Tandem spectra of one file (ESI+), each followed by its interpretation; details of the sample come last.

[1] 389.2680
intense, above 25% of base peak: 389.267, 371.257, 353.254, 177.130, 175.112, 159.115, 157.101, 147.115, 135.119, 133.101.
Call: Composition C24H37O4+; not identified further. Elutes at 5.4 min.

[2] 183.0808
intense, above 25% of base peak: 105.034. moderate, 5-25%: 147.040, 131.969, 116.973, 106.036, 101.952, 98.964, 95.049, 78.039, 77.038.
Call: [M+H]+ of C13H10O; best candidate, uncertain: Benzophenone, O=C(c1ccccc1)c1ccccc1. Class: Benzene and substituted derivatives. Estimated probability 0.58. Elutes at 5.9 min.
Assigned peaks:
- 77.038 = C6H5+ (loss of C7H6O)
- 95.049 = C6H7O+ (loss of C7H4)
- 105.034 = C7H5O+ (loss of C6H6)
Structure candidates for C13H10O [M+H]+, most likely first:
- Benzophenone, O=C(c1ccccc1)c1ccccc1 0.58
- something else 0.42

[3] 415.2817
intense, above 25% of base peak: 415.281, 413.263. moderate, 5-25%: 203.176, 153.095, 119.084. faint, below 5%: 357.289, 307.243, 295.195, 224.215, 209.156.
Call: Best ion formula, uncertain: C24H40NaO4+. Elutes at 6.2 min.

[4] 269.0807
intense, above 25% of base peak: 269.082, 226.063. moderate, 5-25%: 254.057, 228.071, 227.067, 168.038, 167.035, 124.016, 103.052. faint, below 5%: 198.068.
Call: Tentatively Tectochrysin, COc1cc(O)c2c(=O)cc(-c3ccccc3)oc2c1 or a related isomer (C16H12O4, [M+H]+). Estimated probability 0.70. Elutes at 6.5 min.
Assigned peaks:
- 124.016 = C6H4O3+•
- 226.063 = C14H10O3+•
- 254.057 = C15H10O4+•
- 269.082 = precursor
Structure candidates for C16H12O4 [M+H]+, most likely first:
- Tectochrysin, COc1cc(O)c2c(=O)cc(-c3ccccc3)oc2c1 0.38
- something else 0.62

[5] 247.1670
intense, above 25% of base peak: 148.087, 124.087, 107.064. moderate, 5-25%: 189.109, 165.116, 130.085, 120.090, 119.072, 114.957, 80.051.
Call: Best ion formula, uncertain: C12H19N6+. A better scan would help confirm this. Estimated probability 0.83. Elutes at 7.9 min.
Assigned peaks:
- 119.072 = C8H9N+•
- 124.087 = C6H10N3+ (loss of C6H9N3)
- 148.087 = C8H10N3+ (loss of C4H9N3)

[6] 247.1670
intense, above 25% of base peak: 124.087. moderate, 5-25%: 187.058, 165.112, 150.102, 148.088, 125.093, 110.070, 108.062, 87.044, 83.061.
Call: Best ion formula, uncertain: C12H19N6+. A better scan would help confirm this. Estimated probability 0.83. Elutes at 8.4 min.
Assigned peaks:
- 83.061 = C4H7N2+ (loss of C8H12N4)
- 124.087 = C6H10N3+ (loss of C6H9N3)
- 150.102 = C8H12N3+ (loss of C4H7N3)

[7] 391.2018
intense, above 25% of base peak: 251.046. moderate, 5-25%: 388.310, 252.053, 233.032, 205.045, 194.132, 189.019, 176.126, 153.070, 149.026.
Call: [M+H]+ of C22H31O4P; probably Isodecyl diphenyl phosphate, CC(C)CCCCCCCOP(=O)(Oc1ccccc1)Oc1ccccc1 or a near isomer. Estimated probability 0.76. Elutes at 8.5 min.
Assigned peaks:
- 153.070 = C12H9+
- 251.046 = C12H12O4P+ (loss of C10H20)
Structure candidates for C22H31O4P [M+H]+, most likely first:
- Isodecyl diphenyl phosphate, CC(C)CCCCCCCOP(=O)(Oc1ccccc1)Oc1ccccc1 0.47
- 3,7-dimethyloctyl diphenyl phosphate, CC(C)CCCC(C)CCOP(=O)(Oc1ccccc1)Oc1ccccc1 0.10
- decyl diphenyl phosphate, CCCCCCCCCCOP(=O)(Oc1ccccc1)Oc1ccccc1 0.05
- diphenyl 2-propylheptyl phosphate, CCCCCC(CCC)COP(=O)(Oc1ccccc1)Oc1ccccc1 0.04
- something else 0.34

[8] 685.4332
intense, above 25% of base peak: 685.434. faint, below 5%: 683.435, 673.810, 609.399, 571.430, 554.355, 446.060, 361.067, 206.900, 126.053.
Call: Composition C42H63NaO4P+; not identified further. This ion alone may not settle the call. Elutes at 8.7 min.

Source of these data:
Species: Rattus norvegicus
Acquired on: maXis
Material: feces
Method: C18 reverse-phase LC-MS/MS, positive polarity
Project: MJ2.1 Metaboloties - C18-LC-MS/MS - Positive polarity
Keywords: MJ2.1 metabolites
